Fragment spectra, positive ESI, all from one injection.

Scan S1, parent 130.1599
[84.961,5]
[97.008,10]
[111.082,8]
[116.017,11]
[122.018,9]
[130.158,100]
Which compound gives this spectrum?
Best ion formula, uncertain: C8H20N+. Retention 140 s.

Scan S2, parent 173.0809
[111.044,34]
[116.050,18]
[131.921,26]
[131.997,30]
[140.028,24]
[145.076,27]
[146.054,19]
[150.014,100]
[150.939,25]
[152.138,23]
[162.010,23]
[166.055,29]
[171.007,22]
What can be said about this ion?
Fragments with one fitting formula: 145.076 C9H9N2+, 116.050 C8H6N+. Retention 173 s.

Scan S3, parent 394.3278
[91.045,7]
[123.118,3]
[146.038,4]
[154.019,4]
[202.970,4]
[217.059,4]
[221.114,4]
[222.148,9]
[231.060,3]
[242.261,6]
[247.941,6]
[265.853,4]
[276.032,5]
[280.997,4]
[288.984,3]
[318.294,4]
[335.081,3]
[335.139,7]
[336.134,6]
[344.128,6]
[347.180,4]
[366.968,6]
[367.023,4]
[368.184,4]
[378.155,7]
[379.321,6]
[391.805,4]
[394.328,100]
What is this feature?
Best ion formula, uncertain: C22H45NNaO3+. This ion alone may not settle the call. Retention 362 s.

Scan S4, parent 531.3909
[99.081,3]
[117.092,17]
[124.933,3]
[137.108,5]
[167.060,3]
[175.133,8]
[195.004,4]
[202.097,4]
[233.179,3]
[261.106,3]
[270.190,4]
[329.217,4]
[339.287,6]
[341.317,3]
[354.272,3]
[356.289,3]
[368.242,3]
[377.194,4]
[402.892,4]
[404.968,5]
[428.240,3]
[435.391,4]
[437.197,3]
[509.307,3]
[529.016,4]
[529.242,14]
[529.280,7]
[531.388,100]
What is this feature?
Fragments with one fitting formula: 137.108 C8H13N2+, 99.081 C6H11O+. Retention 407 s.

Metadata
Mass spectrometer: impact
Study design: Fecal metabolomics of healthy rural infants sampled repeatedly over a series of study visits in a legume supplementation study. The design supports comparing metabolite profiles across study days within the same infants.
Run type: blank
Method: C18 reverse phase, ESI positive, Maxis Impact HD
Dataset: Malawi Legume Study
